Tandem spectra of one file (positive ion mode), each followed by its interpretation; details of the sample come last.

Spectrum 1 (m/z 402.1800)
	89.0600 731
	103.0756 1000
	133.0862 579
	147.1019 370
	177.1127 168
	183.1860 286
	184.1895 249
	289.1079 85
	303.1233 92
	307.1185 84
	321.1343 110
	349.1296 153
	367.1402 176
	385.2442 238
Probably not a sample metabolite as such: calcium adduct ion, CaC17H32NO7+. This scan alone may not settle the call. Eluted at 4.2 min.

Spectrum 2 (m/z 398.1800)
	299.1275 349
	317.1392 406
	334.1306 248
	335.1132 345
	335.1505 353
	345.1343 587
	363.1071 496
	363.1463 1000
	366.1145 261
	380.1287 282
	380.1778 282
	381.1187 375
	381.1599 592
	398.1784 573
Unknown. Eluted at 4.2 min.

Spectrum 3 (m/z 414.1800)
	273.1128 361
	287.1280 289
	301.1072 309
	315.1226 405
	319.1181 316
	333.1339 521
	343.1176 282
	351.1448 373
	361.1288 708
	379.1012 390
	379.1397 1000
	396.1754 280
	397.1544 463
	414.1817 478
Reads as metal adduct ion. Eluted at 4.1 min.

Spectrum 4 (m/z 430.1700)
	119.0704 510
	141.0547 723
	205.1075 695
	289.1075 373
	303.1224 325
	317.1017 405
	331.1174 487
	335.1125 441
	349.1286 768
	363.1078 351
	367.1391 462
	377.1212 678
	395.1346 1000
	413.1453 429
Tentative composition C19H28NO10+. Eluted at 3.9 min.
Peak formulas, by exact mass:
413.1453 C19H25O10+ (loss of NH3)
395.1346 C19H23O9+ (loss of H2O + NH3)
367.1391 C18H23O8+ (loss of CH5NO2)
363.1078 C18H19O8+ (loss of CH9NO2)
349.1286 C18H21O7+ (loss of CH7NO3)
335.1125 C17H19O7+ (loss of C2H9NO3)
331.1174 C18H19O6+ (loss of CH9NO4)
317.1017 C17H17O6+ (loss of C2H11NO4)
303.1224 C17H19O5+ (loss of C2H9NO5)
289.1075 C16H17O5+ (loss of C3H11NO5)
205.1075 C9H17O5+
141.0547 C7H9O3+
119.0704 C5H11O3+

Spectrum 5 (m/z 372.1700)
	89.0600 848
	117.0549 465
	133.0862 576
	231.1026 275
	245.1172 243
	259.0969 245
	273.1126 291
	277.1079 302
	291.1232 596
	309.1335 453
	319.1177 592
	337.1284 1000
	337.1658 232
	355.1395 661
Probably not a sample metabolite as such: calcium adduct ion, CaC16H30NO6+. Eluted at 4.2 min.

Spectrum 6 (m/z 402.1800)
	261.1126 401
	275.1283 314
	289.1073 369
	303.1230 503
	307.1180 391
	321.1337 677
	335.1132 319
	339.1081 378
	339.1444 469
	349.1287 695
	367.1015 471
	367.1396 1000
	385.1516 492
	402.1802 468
Probably not a sample metabolite as such: calcium adduct ion, CaC17H32NO7+. Eluted at 4.1 min.

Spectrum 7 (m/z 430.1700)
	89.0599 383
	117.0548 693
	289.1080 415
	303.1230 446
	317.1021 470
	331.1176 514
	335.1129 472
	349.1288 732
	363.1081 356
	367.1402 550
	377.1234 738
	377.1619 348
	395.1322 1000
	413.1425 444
Likely formula C19H24O10 ([M+NH4]+, ion C19H28NO10+). Eluted at 4.3 min.
Peak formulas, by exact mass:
377.1234 C19H21O8+ (loss of 2 H2O + NH3)
367.1402 C18H23O8+ (loss of CH5NO2)
363.1081 C18H19O8+ (loss of CH9NO2)
349.1288 C18H21O7+ (loss of CH7NO3)
335.1129 C17H19O7+ (loss of C2H9NO3)
331.1176 C18H19O6+ (loss of CH9NO4)
317.1021 C17H17O6+ (loss of C2H11NO4)
303.1230 C17H19O5+ (loss of C2H9NO5)
289.1080 C16H17O5+ (loss of C3H11NO5)
117.0548 C5H9O3+
89.0599 C4H9O2+

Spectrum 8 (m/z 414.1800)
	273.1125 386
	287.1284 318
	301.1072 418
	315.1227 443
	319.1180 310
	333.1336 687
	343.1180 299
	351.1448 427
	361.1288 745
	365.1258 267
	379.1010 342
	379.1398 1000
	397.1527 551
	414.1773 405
Reads as metal adduct ion. Eluted at 4.2 min.

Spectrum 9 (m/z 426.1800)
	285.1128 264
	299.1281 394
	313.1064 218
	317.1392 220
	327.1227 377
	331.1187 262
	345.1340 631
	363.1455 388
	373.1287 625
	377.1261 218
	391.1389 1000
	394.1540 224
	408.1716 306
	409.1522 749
Neutral losses: CH4O to 394.1540. Eluted at 4.2 min.

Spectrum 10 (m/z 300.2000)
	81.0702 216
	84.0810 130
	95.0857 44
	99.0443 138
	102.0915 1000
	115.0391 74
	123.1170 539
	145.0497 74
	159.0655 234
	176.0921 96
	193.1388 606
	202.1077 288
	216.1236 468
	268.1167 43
By mass alone: 123.1170 C9H15+, 102.0915 C5H12NO+, 99.0443 C5H7O2+, 84.0810 C5H10N+, 81.0702 C6H9+. Eluted at 4.0 min.

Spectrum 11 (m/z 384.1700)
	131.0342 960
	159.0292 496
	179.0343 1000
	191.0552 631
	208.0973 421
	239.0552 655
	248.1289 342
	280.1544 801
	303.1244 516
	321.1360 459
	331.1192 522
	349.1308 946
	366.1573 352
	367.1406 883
By mass alone: 159.0292 C6H7O5+, 131.0342 C5H7O4+. Eluted at 3.9 min.

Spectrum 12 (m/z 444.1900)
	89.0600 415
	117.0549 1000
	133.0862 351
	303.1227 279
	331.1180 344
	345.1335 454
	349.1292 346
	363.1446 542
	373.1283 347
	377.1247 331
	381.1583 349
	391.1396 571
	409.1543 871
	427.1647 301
Neutral losses: NH3 to 427.1647. By mass alone: 133.0862 C6H13O3+, 117.0549 C5H9O3+, 89.0600 C4H9O2+. Eluted at 4.4 min.

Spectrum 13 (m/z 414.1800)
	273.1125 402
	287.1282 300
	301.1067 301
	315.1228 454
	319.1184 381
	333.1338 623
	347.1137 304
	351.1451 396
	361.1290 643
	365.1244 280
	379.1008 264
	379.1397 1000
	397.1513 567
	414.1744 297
Reads as metal adduct ion. Eluted at 4.3 min.

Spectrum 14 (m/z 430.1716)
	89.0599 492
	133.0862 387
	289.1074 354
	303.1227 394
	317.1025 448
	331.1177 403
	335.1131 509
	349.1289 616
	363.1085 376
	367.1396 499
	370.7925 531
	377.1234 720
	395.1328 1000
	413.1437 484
Likely formula C19H24O10 ([M+NH4]+, ion C19H28NO10+). Eluted at 4.2 min.
Peak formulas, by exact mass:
413.1437 C19H25O10+ (loss of NH3)
395.1328 C19H23O9+ (loss of H2O + NH3)
377.1234 C19H21O8+ (loss of 2 H2O + NH3)
367.1396 C18H23O8+ (loss of CH5NO2)
363.1085 C18H19O8+ (loss of CH9NO2)
349.1289 C18H21O7+ (loss of CH7NO3)
335.1131 C17H19O7+ (loss of C2H9NO3)
331.1177 C18H19O6+ (loss of CH9NO4)
317.1025 C17H17O6+ (loss of C2H11NO4)
303.1227 C17H19O5+ (loss of C2H9NO5)
289.1074 C16H17O5+ (loss of C3H11NO5)
133.0862 C6H13O3+
89.0599 C4H9O2+

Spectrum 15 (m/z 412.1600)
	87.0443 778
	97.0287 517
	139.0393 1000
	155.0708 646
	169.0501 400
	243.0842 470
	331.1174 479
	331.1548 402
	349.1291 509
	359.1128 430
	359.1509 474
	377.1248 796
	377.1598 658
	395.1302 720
The ion is C19H26NO9+. This scan alone may not settle the call. Eluted at 4.3 min.
Peak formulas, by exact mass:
377.1248 C19H21O8+ (loss of H2O + NH3)
359.1128 C19H19O7+ (loss of 2 H2O + NH3)
349.1291 C18H21O7+ (loss of CH5NO2)
331.1174 C18H19O6+ (loss of CH7NO3)
169.0501 C8H9O4+
155.0708 C8H11O3+
139.0393 C7H7O3+
97.0287 C5H5O2+
87.0443 C4H7O2+

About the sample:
Source given for the study: environmental samples
Instrument: Q Exactive
Study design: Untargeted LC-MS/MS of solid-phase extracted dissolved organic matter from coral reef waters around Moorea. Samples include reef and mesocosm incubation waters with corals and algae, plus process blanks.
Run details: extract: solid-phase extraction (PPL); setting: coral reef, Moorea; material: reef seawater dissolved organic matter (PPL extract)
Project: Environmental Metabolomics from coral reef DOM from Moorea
